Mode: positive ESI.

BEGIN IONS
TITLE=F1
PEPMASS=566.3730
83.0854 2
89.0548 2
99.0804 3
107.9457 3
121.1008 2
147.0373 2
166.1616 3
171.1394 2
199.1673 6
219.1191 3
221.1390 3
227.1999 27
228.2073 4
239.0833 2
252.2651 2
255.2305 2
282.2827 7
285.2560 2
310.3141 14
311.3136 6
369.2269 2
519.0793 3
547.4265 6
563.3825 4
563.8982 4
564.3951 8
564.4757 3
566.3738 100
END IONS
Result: By mass alone: 121.1008 C9H13+, 99.0804 C6H11O+, 83.0854 C6H11+. RT 517 s.

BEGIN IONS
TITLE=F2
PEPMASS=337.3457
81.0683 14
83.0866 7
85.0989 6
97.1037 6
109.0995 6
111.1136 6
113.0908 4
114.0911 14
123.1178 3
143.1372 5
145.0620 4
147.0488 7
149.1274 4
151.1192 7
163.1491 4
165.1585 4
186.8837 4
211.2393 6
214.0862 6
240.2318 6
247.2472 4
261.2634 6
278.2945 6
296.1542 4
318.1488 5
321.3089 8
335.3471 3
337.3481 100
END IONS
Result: By mass alone: 114.0911 C6H12NO+. RT 518 s.

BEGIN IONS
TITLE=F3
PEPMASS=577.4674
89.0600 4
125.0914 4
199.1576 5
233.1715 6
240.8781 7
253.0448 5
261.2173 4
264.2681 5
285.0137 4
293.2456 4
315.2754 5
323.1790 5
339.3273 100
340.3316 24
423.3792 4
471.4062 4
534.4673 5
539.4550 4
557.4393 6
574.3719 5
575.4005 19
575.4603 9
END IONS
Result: Best ion formula, uncertain: C32H65O8+. A better scan would help confirm this. RT 519 s.

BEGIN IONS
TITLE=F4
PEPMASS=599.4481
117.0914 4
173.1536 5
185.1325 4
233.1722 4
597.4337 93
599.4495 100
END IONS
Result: Best ion formula, uncertain: C32H64NaO8+. This ion alone may not settle the call. RT 519 s.

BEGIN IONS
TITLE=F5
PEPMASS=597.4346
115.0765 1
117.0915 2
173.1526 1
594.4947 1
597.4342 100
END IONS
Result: Best ion formula, uncertain: C32H62NaO8+. This ion alone may not settle the call. (p = 0.75). RT 520 s.
Assigned peaks: 597.4342 = C32H62NaO8+ (precursor) | 173.1526 = C10H21O2+ | 117.0915 = C6H13O2+

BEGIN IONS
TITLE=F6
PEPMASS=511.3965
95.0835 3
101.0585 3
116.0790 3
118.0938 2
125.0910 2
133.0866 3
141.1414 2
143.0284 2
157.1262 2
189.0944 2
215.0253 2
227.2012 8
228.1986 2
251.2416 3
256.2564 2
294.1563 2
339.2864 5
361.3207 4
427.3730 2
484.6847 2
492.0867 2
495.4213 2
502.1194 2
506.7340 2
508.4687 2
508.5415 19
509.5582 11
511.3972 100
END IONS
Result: Best ion formula, uncertain: C28H56NaO6+. RT 521 s.

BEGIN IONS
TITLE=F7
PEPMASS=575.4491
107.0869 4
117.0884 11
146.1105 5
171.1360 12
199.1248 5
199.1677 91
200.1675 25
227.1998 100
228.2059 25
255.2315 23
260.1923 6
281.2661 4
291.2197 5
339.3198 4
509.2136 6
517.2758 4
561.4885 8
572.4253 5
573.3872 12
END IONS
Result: Best ion formula, uncertain: C32H63O8+. A better scan would help confirm this. (p = 0.79). RT 521 s.
Structure candidates for C32H62O8 [M+H]+, most likely first: CCCCCCCCCCCC(=O)OCCOCCOCCOCCOCCOC(=O)CCCCCCCCC 0.11 | not listed 0.89
Assigned peaks: 255.2315 = C16H31O2+ | 227.1998 = C14H27O2+ | 199.1677 = C12H23O2+

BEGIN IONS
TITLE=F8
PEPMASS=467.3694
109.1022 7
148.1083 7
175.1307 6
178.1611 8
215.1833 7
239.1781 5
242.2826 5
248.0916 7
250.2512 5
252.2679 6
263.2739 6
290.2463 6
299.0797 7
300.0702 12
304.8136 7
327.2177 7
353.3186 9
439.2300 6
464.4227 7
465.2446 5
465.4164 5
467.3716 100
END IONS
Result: Best ion formula, uncertain: C26H52NaO5+. This ion alone may not settle the call. RT 522 s.

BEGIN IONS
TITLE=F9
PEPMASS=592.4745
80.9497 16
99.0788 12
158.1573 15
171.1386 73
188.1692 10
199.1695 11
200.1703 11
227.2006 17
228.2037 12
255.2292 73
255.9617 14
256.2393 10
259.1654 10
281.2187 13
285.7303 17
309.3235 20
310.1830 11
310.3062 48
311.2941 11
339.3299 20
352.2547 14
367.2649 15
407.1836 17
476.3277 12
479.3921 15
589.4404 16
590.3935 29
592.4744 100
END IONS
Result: Best ion formula, uncertain: C32H66NO8+. A better scan would help confirm this. Much of the strong signal is not assigned to this ion. RT 523 s.

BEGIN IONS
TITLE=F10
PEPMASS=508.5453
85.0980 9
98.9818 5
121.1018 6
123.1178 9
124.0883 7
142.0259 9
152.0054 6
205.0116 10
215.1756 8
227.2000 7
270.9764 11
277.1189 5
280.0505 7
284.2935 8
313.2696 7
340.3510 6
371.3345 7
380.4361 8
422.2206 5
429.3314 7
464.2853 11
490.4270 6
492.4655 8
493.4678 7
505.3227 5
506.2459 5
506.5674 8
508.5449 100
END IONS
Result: Best ion formula, uncertain: C34H70NO+. A better scan would help confirm this. RT 524 s.

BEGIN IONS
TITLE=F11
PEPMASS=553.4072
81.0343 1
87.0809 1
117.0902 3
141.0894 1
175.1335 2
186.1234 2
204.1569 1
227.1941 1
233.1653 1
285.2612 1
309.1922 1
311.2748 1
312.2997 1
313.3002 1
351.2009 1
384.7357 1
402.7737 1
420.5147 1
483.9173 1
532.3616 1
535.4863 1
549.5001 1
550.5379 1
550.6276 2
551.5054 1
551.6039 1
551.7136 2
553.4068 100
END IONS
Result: Best ion formula, uncertain: C30H58NaO7+. This ion alone may not settle the call. RT 525 s.

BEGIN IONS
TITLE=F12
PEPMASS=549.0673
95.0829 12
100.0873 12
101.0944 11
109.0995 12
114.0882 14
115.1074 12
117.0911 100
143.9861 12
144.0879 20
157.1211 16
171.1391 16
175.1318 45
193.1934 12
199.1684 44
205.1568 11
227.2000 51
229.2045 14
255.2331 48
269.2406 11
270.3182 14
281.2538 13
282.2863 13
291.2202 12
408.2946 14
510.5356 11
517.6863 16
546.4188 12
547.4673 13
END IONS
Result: Best ion formula, uncertain: C25H27BrO7P+. RT 525 s.

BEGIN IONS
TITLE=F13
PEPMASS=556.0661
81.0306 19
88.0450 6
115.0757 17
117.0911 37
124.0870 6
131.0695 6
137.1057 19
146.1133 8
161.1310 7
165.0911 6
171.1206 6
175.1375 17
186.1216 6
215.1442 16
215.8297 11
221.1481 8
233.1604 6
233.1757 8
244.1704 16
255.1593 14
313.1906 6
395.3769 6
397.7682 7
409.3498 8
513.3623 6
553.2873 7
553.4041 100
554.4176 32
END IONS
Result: By mass alone: 165.0911 C10H13O2+, 117.0911 C6H13O2+, 115.0757 C6H11O2+. RT 527 s.

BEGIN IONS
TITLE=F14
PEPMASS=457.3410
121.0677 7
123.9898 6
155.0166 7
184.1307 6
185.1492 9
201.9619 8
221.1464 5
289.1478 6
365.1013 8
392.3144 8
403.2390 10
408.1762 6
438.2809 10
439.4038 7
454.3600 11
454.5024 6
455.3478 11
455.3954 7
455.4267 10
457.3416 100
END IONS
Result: Best ion formula, uncertain: C28H45N2O3+. A better scan would help confirm this. RT 531 s.

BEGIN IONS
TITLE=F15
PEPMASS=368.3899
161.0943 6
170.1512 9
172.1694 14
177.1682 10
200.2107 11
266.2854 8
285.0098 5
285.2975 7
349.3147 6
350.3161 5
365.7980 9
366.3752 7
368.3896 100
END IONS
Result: Best ion formula, uncertain: C24H50NO+. A better scan would help confirm this. RT 532 s.

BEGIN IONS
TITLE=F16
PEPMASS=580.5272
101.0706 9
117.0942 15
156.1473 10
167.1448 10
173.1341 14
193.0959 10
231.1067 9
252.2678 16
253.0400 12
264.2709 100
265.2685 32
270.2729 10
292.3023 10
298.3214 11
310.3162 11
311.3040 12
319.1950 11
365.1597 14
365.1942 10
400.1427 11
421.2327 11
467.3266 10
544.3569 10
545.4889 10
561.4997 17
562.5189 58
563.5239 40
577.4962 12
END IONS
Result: Best ion formula, uncertain: C36H70NO4+. RT 532 s.

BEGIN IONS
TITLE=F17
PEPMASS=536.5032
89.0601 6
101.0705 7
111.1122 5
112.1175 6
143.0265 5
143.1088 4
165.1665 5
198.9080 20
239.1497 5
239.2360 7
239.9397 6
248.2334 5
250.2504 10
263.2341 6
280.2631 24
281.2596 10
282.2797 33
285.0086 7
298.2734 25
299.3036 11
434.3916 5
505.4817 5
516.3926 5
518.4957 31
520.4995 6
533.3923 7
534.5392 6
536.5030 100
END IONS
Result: Ion C34H66NO3+, likely [M+H]+ of C34H65NO3; structure open. RT 533 s.

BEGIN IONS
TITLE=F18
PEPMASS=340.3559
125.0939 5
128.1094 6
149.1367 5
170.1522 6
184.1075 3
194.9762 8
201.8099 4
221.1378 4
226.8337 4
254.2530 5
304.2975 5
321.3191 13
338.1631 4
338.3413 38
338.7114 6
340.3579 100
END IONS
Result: Best ion formula, uncertain: C22H46NO+. A better scan would help confirm this. RT 534 s.

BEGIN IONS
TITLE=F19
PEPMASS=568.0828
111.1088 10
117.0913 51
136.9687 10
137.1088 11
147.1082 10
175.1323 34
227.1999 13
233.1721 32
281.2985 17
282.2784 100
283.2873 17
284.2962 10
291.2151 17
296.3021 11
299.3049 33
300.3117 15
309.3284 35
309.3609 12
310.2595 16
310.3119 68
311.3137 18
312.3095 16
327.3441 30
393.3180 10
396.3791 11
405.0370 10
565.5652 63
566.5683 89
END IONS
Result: By mass alone: 117.0913 C6H13O2+. RT 536 s.

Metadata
Organism: Homo sapiens
Instrument: maXis
Study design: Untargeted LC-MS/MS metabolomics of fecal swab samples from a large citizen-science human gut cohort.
Material: feces
Extract: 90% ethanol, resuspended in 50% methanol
Clinical group: unhealthy (not otherwise specified)
Data set: AmericanGut3K dataset
